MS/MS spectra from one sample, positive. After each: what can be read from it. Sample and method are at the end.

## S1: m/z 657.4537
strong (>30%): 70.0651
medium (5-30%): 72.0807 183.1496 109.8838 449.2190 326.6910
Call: Low-mass fragments fit 72.0807 C4H10N+, 70.0651 C4H8N+. No formula scored well. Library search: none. Eluted at 1.2 min. CE 50.

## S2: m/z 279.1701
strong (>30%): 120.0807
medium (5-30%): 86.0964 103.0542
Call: [M+H]+ of C15H22N2O3; a weak lead is H-Phe-Leu-OH, CC(C)CC(NC(=O)C(N)Cc1ccccc1)C(=O)O or something close to it. Likely class: Carboxylic acids and derivatives. Eluted at 1.2 min. CE 50.
Peaks:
  86.0964 C5H12N+
  103.0542 C8H7+
  120.0807 C8H10N+

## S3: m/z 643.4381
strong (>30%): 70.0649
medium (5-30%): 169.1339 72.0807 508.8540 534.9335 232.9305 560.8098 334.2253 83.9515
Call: Tentative composition C31H59N6O8+. Eluted at 1.2 min. CE 50.
Peaks:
  70.0649 C4H8N+
  72.0807 C4H10N+
  169.1339 C9H17N2O+

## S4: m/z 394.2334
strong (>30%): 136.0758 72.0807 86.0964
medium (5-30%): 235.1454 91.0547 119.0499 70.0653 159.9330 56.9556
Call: [M+H]+ of C20H31N3O5; a weak lead is Tyr-Val-Leu, CC(C)CC(NC(=O)C(NC(=O)C(N)Cc1ccc(O)cc1)C(C)C)C(=O)O or something close to it. Eluted at 1.2 min. CE 50.
Peaks:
  70.0653 C4H8N+
  72.0807 C4H10N+
  86.0964 C5H12N+
  91.0547 C7H7+
  119.0499 C8H7O+
  136.0758 C8H10NO+
Chance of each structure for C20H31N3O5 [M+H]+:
  Tyr-Val-Leu, CC(C)CC(NC(=O)C(NC(=O)C(N)Cc1ccc(O)cc1)C(C)C)C(=O)O 0.25
  Tyr-Val-Ile, CCC(C)C(NC(=O)C(NC(=O)C(N)Cc1ccc(O)cc1)C(C)C)C(=O)O 0.07
  something else 0.68

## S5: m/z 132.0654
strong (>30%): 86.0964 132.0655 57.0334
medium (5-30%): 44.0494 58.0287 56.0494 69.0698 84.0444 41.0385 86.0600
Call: Composition C5H10NO3+; not identified further. The spectrum may be mixed. Eluted at 1.2 min. CE 50.

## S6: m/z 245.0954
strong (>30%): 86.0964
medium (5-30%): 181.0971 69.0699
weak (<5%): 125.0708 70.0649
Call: Ion C10H17N2O3S+, likely [M+H]+ of C10H16N2O3S; structure open. Likely class: Carboxylic acids and derivatives. The spectrum may be mixed. Eluted at 1.2 min. CE 50.
Peaks:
  69.0699 C5H9+
  86.0964 C5H12N+
  181.0971 C9H13N2O2+ loss of CH4OS
Chance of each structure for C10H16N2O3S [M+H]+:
  Cyclo(L-Pro-OMet), C[S+]([O-])CCC1NC(=O)C2CCCN2C1=O 0.15
  something else 0.85

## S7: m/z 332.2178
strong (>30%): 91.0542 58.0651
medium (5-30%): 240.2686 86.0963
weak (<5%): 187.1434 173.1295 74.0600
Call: Ion C15H30N3O5+, likely [M+H]+ of C15H29N3O5; structure open. This scan alone may not settle the call. The spectrum may be mixed. Eluted at 1.2 min. CE 50.
Peaks:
  58.0651 C3H8N+
  86.0963 C5H12N+
  91.0542 C7H7+
  187.1434 C9H19N2O2+
Chance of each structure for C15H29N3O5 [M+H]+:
  Ile-Thr-Val, CCC(C)C(N)C(=O)NC(C(=O)NC(C(=O)O)C(C)C)C(C)O 0.45
  Leu-Thr-Val, CC(C)CC(N)C(=O)NC(C(=O)NC(C(=O)O)C(C)C)C(C)O 0.07
  something else 0.48

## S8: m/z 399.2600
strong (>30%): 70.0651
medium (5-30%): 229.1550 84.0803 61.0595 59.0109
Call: Tentative composition C19H35N4O5+. Eluted at 1.2 min. CE 50.
Peaks:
  70.0651 C4H8N+
  84.0803 C5H10N+
  229.1550 C11H21N2O3+
Chance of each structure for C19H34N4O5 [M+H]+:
  CCC(C)C(NC(=O)C1CCCN1C(=O)C(NC(=O)C(C)N)C(C)C)C(=O)O 0.11
  something else 0.89

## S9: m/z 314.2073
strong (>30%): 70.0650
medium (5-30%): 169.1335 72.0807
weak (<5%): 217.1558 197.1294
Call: [M+H]+ of C15H27N3O4; a weak lead is Pro-Val-Val, CC(C)C(NC(=O)C(NC(=O)C1CCCN1)C(C)C)C(=O)O or something close to it. Eluted at 1.2 min. CE 50.
Peaks:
  70.0650 C4H8N+
  72.0807 C4H10N+
  169.1335 C9H17N2O+
Chance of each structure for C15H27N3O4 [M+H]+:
  Pro-Val-Val, CC(C)C(NC(=O)C(NC(=O)C1CCCN1)C(C)C)C(=O)O 0.67
  something else 0.33

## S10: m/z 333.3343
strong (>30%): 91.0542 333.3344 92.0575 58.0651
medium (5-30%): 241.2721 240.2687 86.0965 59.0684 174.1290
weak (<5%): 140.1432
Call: Likely Benzyl-dimethyl-tetradecylammonium, CCCCCCCCCCCCCC[N+](C)(C)Cc1ccccc1 or a close isomer (C23H42N, [M]+). Likely class: Benzene and substituted derivatives. The selected precursor is its M+1 isotope peak. Eluted at 1.2 min. CE 50.

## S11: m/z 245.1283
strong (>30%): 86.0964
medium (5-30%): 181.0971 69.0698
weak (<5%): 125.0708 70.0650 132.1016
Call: [M+H]+ of C14H16N2O2; a weak lead is cyclo(L-Phe-D-Pro), O=C1NC(Cc2ccccc2)C(=O)N2CCCC12 or something close to it. The spectrum may be mixed. Eluted at 1.2 min. CE 50.
Peaks:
  69.0698 C5H9+
  86.0964 C5H12N+
  181.0971 C9H13N2O2+ loss of C5H4
Chance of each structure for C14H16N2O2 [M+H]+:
  cyclo(L-Phe-D-Pro), O=C1NC(Cc2ccccc2)C(=O)N2CCCC12 0.44
  something else 0.56

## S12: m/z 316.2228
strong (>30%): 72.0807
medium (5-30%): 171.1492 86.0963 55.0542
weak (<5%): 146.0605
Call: Likely CC(C)C(N)C(=O)NC(C(=O)NC(C(=O)O)C(C)C)C(C)C or a close isomer (C15H29N3O4, [M+H]+). Likely class: Polypeptides. Eluted at 1.2 min. CE 50.
Peaks:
  55.0542 C4H7+
  72.0807 C4H10N+
  86.0963 C5H12N+
  171.1492 C9H19N2O+
Chance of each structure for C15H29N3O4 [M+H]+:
  CC(C)C(N)C(=O)NC(C(=O)NC(C(=O)O)C(C)C)C(C)C 0.77
  something else 0.23

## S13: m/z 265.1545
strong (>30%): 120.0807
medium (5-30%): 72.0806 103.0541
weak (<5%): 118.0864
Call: Likely Phenylalanylvaline, CC(C)C(NC(=O)C(N)Cc1ccccc1)C(=O)O or a close isomer (C14H20N2O3, [M+H]+). Likely class: Carboxylic acids and derivatives. Eluted at 1.2 min. CE 50.
Peaks:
  72.0806 C4H10N+
  103.0541 C8H7+
  120.0807 C8H10N+
Chance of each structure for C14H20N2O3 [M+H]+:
  Phenylalanylvaline, CC(C)C(NC(=O)C(N)Cc1ccccc1)C(=O)O 0.79
  something else 0.21

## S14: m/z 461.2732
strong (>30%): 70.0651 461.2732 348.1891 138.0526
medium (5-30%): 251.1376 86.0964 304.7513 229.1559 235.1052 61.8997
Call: Ion C22H38N4NaO5+, likely [M+Na]+ of C22H38N4O5; structure open. Eluted at 1.2 min. CE 50.
Peaks:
  70.0651 C4H8N+
  86.0964 C5H12N+
  138.0526 C5H9NNaO2+
  229.1559 C14H22NaO+
  235.1052 C10H16N2NaO3+
  348.1891 C16H27N3NaO4+
  461.2732 C22H38N4NaO5+ precursor
Chance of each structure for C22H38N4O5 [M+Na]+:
  CC(C)CC(N)C(=O)N1CCCC1C(=O)N1CCCC1C(=O)NC(CC(C)C)C(=O)O 0.05
  CCC(C)C(N)C(=O)N1CCCC1C(=O)N1CCCC1C(=O)NC(C(=O)O)C(C)CC (in silico) 0.04
  CCC(C)C(N)C(=O)N1CCCC1C(=O)N1CCCC1C(=O)NC(CC(C)C)C(=O)O (in silico) 0.04
  something else 0.87

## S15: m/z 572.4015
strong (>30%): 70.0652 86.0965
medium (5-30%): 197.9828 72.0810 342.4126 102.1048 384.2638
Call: Low-mass fragments fit 86.0965 C5H12N+, 72.0810 C4H10N+, 70.0652 C4H8N+. No formula scored well. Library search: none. Eluted at 1.2 min. CE 50.

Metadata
MS platform: Thermo Orbitrap Exploris 240
Run type: pooled QC
This injection: material: Bacterial cells
Title: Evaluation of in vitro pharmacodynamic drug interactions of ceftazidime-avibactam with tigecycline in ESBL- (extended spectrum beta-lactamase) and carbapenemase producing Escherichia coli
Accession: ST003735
